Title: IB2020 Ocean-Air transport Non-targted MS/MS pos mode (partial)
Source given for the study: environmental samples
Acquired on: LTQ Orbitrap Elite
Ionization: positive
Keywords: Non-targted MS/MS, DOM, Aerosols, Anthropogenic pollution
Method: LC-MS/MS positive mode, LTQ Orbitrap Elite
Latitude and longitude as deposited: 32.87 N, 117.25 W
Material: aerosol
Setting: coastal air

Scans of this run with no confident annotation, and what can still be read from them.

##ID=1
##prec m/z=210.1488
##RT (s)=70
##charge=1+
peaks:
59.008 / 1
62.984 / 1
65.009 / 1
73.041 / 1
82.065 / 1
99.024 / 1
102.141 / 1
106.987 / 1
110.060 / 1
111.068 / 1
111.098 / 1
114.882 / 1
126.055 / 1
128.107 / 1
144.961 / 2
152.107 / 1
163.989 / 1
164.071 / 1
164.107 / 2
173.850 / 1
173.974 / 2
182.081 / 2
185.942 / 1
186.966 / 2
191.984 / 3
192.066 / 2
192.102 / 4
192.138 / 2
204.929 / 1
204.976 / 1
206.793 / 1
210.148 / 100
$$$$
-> Neutral losses: H2O to 192.138, C2H6O to 164.107. Tentative composition C12H20NO2+. Another ion of the same compound would help confirm this.

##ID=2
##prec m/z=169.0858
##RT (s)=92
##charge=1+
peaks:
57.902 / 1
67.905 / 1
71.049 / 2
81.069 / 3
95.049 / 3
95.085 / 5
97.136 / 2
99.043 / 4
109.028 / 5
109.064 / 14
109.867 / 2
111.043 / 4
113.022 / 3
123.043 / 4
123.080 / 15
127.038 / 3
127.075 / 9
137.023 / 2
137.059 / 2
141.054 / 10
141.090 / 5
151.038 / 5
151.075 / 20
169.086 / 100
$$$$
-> Neutral losses: H2O to 151.075, C2H4 to 141.054, CH2O2 to 123.080, C2H4O2 to 109.064. C9H13O3+; most likely C9H12O3 as [M+H]+. No structure assigned. Confidence 0.82.
Candidates for C9H12O3 [M+H]+, with the chance of each: 0.11 3-methyl-2-(3-oxobutyl)-2H-furan-5-one, CC(=O)CCC1OC(=O)C=C1C; 0.04 3,5-dimethyl-5-(2-oxopropyl)furan-2-one, CC(=O)CC1(C)C=C(C)C(=O)O1; 0.03 8-oxaspiro[4.5]decane-7,9-dione, O=C1CC2(CCCC2)CC(=O)O1; 0.82 something else

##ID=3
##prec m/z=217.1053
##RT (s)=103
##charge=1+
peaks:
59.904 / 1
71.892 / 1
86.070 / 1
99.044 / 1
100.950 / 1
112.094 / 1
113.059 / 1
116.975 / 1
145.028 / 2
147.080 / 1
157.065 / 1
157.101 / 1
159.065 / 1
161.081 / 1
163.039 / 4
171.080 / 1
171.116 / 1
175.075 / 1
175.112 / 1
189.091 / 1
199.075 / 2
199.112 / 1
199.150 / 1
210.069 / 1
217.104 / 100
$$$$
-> Small ions: 171.116 C13H15+, 157.101 C12H13+, 99.044 C5H7O2+.

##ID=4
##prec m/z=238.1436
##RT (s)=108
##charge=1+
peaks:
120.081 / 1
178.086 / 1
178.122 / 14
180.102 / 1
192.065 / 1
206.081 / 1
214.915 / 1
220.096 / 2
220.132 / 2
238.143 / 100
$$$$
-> Neutral losses: H2O to 220.132, C2H4O2 to 178.122. C13H20NO3+; most likely C13H19NO3 as [M+H]+. No structure assigned. Confidence 0.82.

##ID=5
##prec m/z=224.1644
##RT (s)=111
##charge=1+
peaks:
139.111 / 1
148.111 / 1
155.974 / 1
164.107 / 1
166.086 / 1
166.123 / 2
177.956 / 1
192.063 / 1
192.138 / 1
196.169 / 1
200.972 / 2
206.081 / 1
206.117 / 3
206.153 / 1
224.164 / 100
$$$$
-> Neutral losses: H2O to 206.153, CO to 196.169, CH4O to 192.138. Tentative composition C13H22NO2+.

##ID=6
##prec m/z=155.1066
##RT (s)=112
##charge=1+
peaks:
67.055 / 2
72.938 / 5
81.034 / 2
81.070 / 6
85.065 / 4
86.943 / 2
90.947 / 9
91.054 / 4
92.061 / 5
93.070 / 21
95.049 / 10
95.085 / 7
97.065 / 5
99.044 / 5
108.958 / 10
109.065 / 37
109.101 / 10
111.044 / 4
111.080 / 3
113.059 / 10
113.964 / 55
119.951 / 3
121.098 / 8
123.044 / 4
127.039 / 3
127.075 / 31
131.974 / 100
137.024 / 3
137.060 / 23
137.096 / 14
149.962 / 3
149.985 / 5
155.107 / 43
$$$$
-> Neutral losses: H2O to 137.096, C2H4 to 127.075, C3H6 to 113.059, C2H6O to 109.065. Ion formula C9H15O2+; adduct and structure open.

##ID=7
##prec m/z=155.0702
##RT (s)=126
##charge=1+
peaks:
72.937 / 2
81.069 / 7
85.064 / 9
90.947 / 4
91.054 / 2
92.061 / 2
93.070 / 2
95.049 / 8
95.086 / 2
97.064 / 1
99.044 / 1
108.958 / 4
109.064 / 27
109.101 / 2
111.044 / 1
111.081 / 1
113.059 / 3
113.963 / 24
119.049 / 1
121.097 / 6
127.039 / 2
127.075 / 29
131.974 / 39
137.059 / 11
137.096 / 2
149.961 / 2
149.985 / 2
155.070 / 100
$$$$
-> Neutral losses: H2O to 137.059, CO to 127.075, CH2O2 to 109.064, C2H4O2 to 95.049. Ion formula C8H11O3+; adduct and structure open. Confidence 0.99.

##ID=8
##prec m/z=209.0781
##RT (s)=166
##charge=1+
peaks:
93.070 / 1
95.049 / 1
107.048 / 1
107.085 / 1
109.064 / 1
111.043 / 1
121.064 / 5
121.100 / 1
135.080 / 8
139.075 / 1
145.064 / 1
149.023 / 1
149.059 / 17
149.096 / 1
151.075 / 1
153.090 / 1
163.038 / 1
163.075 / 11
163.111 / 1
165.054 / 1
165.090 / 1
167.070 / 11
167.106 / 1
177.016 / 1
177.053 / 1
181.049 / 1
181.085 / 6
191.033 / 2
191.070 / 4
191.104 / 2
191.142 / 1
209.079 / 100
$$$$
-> C11H13O4+; most likely C11H12O4 as [M+H]+. No structure assigned. Confidence 0.71.

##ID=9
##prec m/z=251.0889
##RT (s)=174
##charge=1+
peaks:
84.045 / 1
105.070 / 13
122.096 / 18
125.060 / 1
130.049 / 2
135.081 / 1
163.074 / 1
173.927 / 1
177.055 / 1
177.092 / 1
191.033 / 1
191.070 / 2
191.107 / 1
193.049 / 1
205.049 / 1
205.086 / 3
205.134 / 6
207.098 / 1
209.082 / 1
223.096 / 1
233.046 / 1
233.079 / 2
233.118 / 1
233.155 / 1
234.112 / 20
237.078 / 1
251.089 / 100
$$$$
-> Neutral losses: H2O to 233.079. Tentative composition C11H16NaO5+. Another ion of the same compound would help confirm this.

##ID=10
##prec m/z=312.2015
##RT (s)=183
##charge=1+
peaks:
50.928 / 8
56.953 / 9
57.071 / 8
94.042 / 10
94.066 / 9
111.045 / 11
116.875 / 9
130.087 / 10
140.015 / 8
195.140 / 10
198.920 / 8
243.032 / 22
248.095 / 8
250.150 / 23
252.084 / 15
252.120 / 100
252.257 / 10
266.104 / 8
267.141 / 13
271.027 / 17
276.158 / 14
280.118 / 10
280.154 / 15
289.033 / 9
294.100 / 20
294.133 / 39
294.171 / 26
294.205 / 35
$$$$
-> Ion formula C13H30NO7+; adduct and structure open. This scan alone may not settle the call.

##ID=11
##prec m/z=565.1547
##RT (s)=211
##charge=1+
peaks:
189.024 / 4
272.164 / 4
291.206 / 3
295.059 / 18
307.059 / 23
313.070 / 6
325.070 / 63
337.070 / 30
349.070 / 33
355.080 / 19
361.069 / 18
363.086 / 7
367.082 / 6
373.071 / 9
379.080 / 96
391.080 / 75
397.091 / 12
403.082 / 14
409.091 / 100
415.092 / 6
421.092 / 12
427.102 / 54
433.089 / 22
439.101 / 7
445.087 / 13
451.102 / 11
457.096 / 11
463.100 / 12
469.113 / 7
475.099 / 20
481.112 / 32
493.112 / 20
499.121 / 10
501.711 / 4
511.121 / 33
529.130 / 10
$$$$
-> Ion formula C26H29O14+; adduct and structure open.

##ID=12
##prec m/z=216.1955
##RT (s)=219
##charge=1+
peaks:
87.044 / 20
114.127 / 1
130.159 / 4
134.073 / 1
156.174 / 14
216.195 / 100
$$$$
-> Neutral losses: C2H4O2 to 156.174. C12H26NO2+; most likely C12H25NO2 as [M+H]+. No structure assigned. Confidence 0.89.

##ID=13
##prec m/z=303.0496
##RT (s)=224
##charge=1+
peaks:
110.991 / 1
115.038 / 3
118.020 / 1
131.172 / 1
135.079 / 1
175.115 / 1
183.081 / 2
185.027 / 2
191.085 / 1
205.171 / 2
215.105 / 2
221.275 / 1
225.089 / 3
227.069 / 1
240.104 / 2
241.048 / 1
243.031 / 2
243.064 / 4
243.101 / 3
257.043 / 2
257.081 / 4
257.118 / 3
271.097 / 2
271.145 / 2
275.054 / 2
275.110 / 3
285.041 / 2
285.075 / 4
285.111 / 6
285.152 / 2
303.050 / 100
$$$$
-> Neutral losses: CO to 275.054, CH2O2 to 257.043. Tentative composition C15H11O7+.

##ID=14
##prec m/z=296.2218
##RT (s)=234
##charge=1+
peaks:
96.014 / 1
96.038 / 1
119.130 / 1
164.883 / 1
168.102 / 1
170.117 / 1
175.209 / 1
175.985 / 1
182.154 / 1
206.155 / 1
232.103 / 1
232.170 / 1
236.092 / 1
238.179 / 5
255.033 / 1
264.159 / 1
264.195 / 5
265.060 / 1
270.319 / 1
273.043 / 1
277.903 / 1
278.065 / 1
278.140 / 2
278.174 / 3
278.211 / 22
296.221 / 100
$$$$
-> Neutral losses: H2O to 278.211, CH4O to 264.195. C17H30NO3+; most likely C17H29NO3 as [M+H]+. No structure assigned. Confidence 0.76.

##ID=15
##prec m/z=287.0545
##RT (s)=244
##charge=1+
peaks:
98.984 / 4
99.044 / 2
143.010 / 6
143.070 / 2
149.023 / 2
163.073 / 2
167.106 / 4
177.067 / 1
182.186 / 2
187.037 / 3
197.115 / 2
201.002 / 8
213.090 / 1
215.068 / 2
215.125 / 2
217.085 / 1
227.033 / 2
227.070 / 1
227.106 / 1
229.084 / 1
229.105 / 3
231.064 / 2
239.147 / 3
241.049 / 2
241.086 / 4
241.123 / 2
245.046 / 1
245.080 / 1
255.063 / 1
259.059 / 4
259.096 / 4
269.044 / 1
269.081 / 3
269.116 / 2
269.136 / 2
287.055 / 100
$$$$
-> Neutral losses: H2O to 269.044, CO to 259.059, CH2O2 to 241.049, C2H4O2 to 227.033. Small ions: 99.044 C5H7O2+.

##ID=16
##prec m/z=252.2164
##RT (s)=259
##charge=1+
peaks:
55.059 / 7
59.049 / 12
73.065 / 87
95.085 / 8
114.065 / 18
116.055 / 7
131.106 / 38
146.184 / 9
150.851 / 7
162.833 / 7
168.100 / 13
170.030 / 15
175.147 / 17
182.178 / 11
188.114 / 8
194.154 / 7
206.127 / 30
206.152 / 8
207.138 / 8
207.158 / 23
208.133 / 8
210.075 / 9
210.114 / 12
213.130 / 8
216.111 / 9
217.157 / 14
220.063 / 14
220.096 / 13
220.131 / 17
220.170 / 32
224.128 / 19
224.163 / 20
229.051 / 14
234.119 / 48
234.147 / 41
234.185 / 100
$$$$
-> Neutral losses: C2H7N to 207.158. Tentative composition C12H30NO4+. This scan alone may not settle the call.
